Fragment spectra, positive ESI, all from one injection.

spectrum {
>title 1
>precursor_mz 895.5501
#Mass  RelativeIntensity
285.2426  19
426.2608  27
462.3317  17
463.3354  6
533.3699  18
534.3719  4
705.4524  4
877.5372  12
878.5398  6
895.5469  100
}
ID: Tentatively Pseudoalteropeptide A, CCCCCCC=CCCCCCCCC(=O)NC(Cc1cnc[nH]1)C(O)CC(O)CC(=O)NC(C)C(=O)NC(CCCN(O)C(C)=O)C(=O)NC(CCCN(O)C(C)=O)C(=O)O or a related isomer (C43H74N8O12, [M+H]+). A better scan would help confirm this. RT 685 s.
Ranked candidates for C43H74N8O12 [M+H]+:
  Pseudoalteropeptide A, CCCCCCC=CCCCCCCCC(=O)NC(Cc1cnc[nH]1)C(O)CC(O)CC(=O)NC(C)C(=O)NC(CCCN(O)C(C)=O)C(=O)NC(CCCN(O)C(C)=O)C(=O)O 0.57
  none of these 0.43
Annotated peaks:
  895.5469: precursor
  877.5372: C43H73N8O11+ loss of H2O
  462.3317: C26H44N3O4+
  285.2426: C17H33O3+

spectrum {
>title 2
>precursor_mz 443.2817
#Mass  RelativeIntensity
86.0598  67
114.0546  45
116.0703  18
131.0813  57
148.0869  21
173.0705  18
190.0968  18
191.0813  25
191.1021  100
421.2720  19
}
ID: Low-mass fragments fit 148.0869 C8H10N3+, 131.0813 C5H11N2O2+, 116.0703 C5H10NO2+, 114.0546 C5H8NO2+, 86.0598 C4H8NO+. RT 685 s.

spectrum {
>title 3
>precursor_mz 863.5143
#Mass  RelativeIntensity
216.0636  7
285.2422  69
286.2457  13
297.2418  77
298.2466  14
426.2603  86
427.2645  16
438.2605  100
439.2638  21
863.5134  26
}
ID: Best ion formula, uncertain: C39H72N7O14+. What was isolated is the M+1 isotope of that ion. RT 689 s.

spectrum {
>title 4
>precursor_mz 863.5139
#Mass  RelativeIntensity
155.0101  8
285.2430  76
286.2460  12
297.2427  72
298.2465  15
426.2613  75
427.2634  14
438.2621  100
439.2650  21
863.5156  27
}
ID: Best ion formula, uncertain: C39H72N7O14+. What was isolated is the M+1 isotope of that ion. RT 692 s.

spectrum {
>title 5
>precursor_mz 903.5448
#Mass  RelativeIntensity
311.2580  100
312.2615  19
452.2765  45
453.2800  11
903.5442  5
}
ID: Best ion formula, uncertain: C42H85N2O14P2+. RT 696 s.
Annotated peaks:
  903.5442: precursor
  452.2765: C21H43NO7P+
  311.2580: C19H35O3+

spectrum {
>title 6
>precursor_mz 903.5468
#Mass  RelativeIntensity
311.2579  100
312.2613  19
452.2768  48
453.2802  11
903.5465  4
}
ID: Best ion formula, uncertain: C42H85N2O14P2+. Class: Glycerophospholipids. RT 697 s.
Annotated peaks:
  903.5465: precursor
  452.2768: C21H43NO7P+
  311.2579: C19H35O3+

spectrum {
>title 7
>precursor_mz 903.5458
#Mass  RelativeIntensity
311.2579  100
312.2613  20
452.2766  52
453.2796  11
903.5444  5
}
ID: Best ion formula, uncertain: C42H85N2O14P2+. RT 698 s.
Annotated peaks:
  903.5444: precursor
  452.2766: C21H43NO7P+
  311.2579: C19H35O3+

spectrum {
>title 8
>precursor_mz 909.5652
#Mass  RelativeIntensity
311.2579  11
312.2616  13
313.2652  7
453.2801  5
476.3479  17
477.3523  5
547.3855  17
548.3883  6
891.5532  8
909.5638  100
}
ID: Best ion formula, uncertain: C44H77N8O12+. RT 699 s.
Ranked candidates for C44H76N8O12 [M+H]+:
  CCCCCCCC=CCCCCCCCC(=O)NC(Cc1cnc[nH]1)C(O)CC(O)CC(=O)NC(C)C(=O)NC(CCCN(O)C(C)=O)C(=O)NC(CCCN(O)C(C)=O)C(=O)O (in silico) 0.10
  none of these 0.90
Annotated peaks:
  909.5638: precursor
  891.5532: C44H75N8O11+ loss of H2O
  311.2579: C19H35O3+

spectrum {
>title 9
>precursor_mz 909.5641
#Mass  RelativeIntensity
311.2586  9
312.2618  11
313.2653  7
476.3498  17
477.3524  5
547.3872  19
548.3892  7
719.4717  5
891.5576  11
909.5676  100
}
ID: Best ion formula, uncertain: C44H77N8O12+. RT 701 s.
Ranked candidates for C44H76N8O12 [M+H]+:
  CCCCCCCC=CCCCCCCCC(=O)NC(Cc1cnc[nH]1)C(O)CC(O)CC(=O)NC(C)C(=O)NC(CCCN(O)C(C)=O)C(=O)NC(CCCN(O)C(C)=O)C(=O)O (in silico) 0.10
  none of these 0.90
Annotated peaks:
  909.5676: precursor
  891.5576: C44H75N8O11+ loss of H2O
  311.2586: C19H35O3+

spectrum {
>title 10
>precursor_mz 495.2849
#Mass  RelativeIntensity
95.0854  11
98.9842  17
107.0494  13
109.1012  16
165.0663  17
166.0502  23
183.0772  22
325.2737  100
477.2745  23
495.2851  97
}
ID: Likely formula C29H38N2O5 ([M+H]+, ion C29H39N2O5+). RT 702 s.
Ranked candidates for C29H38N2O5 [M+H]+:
  Ikarugamycin epoxide, CCC1C(C)CC2C3CC4C=CC(O)=C5C(=O)NC(CCCNC(=O)C=CCC4C3C3OC3C12)C5=O 0.13
  Xanthobaccin C, CCC1CC2CC3C4CC=CC(=O)NCCCC5NC(=O)C(=C5O)C(=O)C=CC4CC(=O)C3C2C1C 0.07
  none of these 0.80
Annotated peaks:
  495.2851: precursor
  477.2745: C29H37N2O4+ loss of H2O
  183.0772: C8H11N2O3+
  166.0502: C8H8NO3+
  165.0663: C8H9N2O2+
  109.1012: C8H13+
  107.0494: C7H7O+
  95.0854: C7H11+

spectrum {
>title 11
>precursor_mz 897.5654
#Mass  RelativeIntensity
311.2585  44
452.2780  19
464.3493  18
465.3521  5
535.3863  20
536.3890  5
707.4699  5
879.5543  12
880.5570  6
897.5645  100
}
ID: Likely formula C43H76N8O12 ([M+H]+, ion C43H77N8O12+). RT 703 s.
Ranked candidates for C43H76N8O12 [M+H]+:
  CCCCCCCCCCCCCCCC(=O)NC(Cc1cnc[nH]1)C(O)CC(O)CC(=O)NC(C)C(=O)NC(CCCN(O)C(C)=O)C(=O)NC(CCCN(O)C(C)=O)C(=O)O (in silico) 0.12
  none of these 0.88
Annotated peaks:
  897.5645: precursor
  879.5543: C43H75N8O11+ loss of H2O
  535.3863: C29H51N4O5+
  311.2585: C19H35O3+

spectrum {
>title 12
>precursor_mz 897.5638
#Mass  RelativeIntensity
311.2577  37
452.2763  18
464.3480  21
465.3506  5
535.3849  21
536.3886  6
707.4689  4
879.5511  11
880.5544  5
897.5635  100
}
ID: Likely formula C43H76N8O12 ([M+H]+, ion C43H77N8O12+). RT 704 s.
Ranked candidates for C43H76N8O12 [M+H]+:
  CCCCCCCCCCCCCCCC(=O)NC(Cc1cnc[nH]1)C(O)CC(O)CC(=O)NC(C)C(=O)NC(CCCN(O)C(C)=O)C(=O)NC(CCCN(O)C(C)=O)C(=O)O (in silico) 0.12
  none of these 0.88
Annotated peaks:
  897.5635: precursor
  879.5511: C43H75N8O11+ loss of H2O
  311.2577: C19H35O3+

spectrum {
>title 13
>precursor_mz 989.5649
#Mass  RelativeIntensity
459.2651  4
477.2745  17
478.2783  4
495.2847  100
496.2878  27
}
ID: Best ion formula, uncertain: C58H77N4O10+. RT 705 s.
Annotated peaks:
  495.2847: C29H39N2O5+
  477.2745: C29H37N2O4+

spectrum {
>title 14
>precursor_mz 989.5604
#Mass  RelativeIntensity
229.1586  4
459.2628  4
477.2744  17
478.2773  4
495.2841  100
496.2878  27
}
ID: Best ion formula, uncertain: C58H77N4O10+. RT 707 s.
Annotated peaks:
  495.2841: C29H39N2O5+
  477.2744: C29H37N2O4+
  459.2628: C29H35N2O3+
  229.1586: C16H21O+

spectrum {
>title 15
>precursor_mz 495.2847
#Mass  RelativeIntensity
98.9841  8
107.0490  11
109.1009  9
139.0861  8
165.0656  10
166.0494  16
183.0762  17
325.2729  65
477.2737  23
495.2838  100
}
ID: Ion formula C29H39N2O5+; adduct and structure open. RT 709 s.
Annotated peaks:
  495.2838: precursor
  477.2737: C29H37N2O4+ loss of H2O
  183.0762: C8H11N2O3+
  166.0494: C8H8NO3+
  165.0656: C8H9N2O2+
  139.0861: C7H11N2O+
  109.1009: C8H13+
  107.0490: C7H7O+

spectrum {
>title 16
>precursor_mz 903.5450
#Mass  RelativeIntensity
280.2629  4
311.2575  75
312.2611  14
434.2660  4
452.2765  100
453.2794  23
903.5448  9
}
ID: Best ion formula, uncertain: C42H85N2O14P2+. RT 711 s.
Annotated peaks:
  903.5448: precursor
  452.2765: C21H43NO7P+
  434.2660: C21H41NO6P+
  311.2575: C19H35O3+
  280.2629: C18H34NO+

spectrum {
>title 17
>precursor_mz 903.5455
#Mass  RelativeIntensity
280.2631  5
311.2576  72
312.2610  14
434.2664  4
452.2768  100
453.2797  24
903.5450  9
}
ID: Best ion formula, uncertain: C42H85N2O14P2+. RT 712 s.
Annotated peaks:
  903.5450: precursor
  452.2768: C21H43NO7P+
  434.2664: C21H41NO6P+
  311.2576: C19H35O3+
  280.2631: C18H34NO+

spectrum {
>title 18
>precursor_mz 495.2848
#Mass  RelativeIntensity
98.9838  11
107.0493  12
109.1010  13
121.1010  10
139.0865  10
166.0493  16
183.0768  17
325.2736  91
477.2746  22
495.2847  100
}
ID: Likely formula C29H38N2O5 ([M+H]+, ion C29H39N2O5+). RT 713 s.
Ranked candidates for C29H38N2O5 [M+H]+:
  Ikarugamycin epoxide, CCC1C(C)CC2C3CC4C=CC(O)=C5C(=O)NC(CCCNC(=O)C=CCC4C3C3OC3C12)C5=O 0.13
  Xanthobaccin C, CCC1CC2CC3C4CC=CC(=O)NCCCC5NC(=O)C(=C5O)C(=O)C=CC4CC(=O)C3C2C1C 0.07
  none of these 0.80
Annotated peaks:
  495.2847: precursor
  477.2746: C29H37N2O4+ loss of H2O
  183.0768: C8H11N2O3+
  166.0493: C8H8NO3+
  139.0865: C7H11N2O+
  121.1010: C9H13+
  109.1010: C8H13+
  107.0493: C7H7O+

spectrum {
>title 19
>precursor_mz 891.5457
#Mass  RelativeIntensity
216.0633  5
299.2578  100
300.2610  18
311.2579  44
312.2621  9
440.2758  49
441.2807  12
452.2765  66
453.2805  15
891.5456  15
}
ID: Best ion formula, uncertain: C41H76N7O14+. What was isolated is the M+1 isotope of that ion. RT 721 s.

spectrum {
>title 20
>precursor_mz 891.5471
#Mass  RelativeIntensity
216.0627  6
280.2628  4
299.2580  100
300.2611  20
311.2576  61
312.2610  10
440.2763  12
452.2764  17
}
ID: Best ion formula, uncertain: C41H76N7O14+. What was isolated is the M+1 isotope of that ion. RT 723 s.

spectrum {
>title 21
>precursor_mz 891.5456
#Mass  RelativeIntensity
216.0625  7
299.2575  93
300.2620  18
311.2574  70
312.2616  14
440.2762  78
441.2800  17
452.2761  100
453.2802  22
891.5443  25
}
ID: Best ion formula, uncertain: C41H76N7O14+. What was isolated is the M+1 isotope of that ion. RT 724 s.

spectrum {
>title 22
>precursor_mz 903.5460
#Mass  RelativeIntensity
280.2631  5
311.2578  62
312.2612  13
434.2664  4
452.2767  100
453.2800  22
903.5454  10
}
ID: Best ion formula, uncertain: C42H85N2O14P2+. RT 727 s.
Annotated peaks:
  903.5454: precursor
  452.2767: C21H43NO7P+
  434.2664: C21H41NO6P+
  311.2578: C19H35O3+
  280.2631: C18H34NO+

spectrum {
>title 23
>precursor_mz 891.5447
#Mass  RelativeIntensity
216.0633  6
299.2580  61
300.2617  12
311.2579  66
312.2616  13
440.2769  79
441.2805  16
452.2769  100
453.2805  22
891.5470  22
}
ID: Best ion formula, uncertain: C41H76N7O14+. What was isolated is the M+1 isotope of that ion. RT 727 s.

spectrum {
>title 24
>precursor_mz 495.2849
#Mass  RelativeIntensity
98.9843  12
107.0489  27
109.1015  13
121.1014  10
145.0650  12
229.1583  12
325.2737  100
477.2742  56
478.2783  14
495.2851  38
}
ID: Likely formula C29H38N2O5 ([M+H]+, ion C29H39N2O5+). RT 728 s.

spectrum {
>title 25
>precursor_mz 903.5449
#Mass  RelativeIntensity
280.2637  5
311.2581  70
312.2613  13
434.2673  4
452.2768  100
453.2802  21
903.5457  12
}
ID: Best ion formula, uncertain: C42H85N2O14P2+. RT 728 s.
Annotated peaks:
  903.5457: precursor
  452.2768: C21H43NO7P+
  311.2581: C19H35O3+
  280.2637: C18H34NO+

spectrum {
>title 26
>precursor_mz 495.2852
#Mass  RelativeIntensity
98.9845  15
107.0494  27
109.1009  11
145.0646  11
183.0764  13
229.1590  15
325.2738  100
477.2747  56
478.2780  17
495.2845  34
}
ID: Likely formula C29H38N2O5 ([M+H]+, ion C29H39N2O5+). RT 729 s.
Ranked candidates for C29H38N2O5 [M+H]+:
  Ikarugamycin epoxide, CCC1C(C)CC2C3CC4C=CC(O)=C5C(=O)NC(CCCNC(=O)C=CCC4C3C3OC3C12)C5=O 0.12
  Xanthobaccin C, CCC1CC2CC3C4CC=CC(=O)NCCCC5NC(=O)C(=C5O)C(=O)C=CC4CC(=O)C3C2C1C 0.07
  none of these 0.81
Annotated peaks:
  495.2845: precursor
  477.2747: C29H37N2O4+ loss of H2O
  229.1590: C16H21O+
  183.0764: C8H11N2O3+
  145.0646: C10H9O+
  109.1009: C8H13+
  107.0494: C7H7O+

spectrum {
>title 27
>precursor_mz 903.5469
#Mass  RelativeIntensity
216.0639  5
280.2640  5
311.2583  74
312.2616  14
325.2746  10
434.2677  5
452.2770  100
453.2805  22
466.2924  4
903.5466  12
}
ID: Best ion formula, uncertain: C42H85N2O14P2+. RT 730 s.
Annotated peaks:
  903.5466: precursor
  466.2924: C22H45NO7P+
  452.2770: C21H43NO7P+
  325.2746: C20H37O3+
  311.2583: C19H35O3+
  280.2640: C18H34NO+
  216.0639: C5H15NO6P+

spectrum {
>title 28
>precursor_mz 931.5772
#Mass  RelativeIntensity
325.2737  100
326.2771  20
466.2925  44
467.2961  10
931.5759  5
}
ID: Best ion formula, uncertain: C44H89N2O14P2+. RT 733 s.
Annotated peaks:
  931.5759: precursor
  466.2925: C22H45NO7P+
  325.2737: C20H37O3+

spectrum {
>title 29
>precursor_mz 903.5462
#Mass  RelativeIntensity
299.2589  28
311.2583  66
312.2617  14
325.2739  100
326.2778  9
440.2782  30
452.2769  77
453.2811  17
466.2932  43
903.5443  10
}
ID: Likely the lipid LPE 16:1 (C21H42NO7P, [2M+H]+). Another ion of the same compound would help confirm this. RT 733 s.
Annotated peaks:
  903.5443: precursor
  452.2769: C21H43NO7P+
  325.2739: C20H37O3+
  311.2583: C19H35O3+
  299.2589: C18H35O3+

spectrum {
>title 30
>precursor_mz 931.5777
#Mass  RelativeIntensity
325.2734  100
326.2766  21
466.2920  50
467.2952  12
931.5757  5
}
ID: Best ion formula, uncertain: C44H89N2O14P2+. RT 734 s.
Annotated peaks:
  931.5757: precursor
  466.2920: C22H45NO7P+
  325.2734: C20H37O3+

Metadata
Sample origin: Pseudoalteromonas
Acquired on: impact II
Study design: Reference dataset of bacterial culture extracts contributed to the microbeMASST library. It includes Burkholderia thailandensis isolates grown in culture and Vibrio coralliilyticus and Pseudoalteromonas strains isolated from coral. Culture medium blanks are included.
Extract: dried (lyophilized) material
Material: bacterial culture from coral isolate
Tags: microbeMAAST, Burkholderia, Virbrio
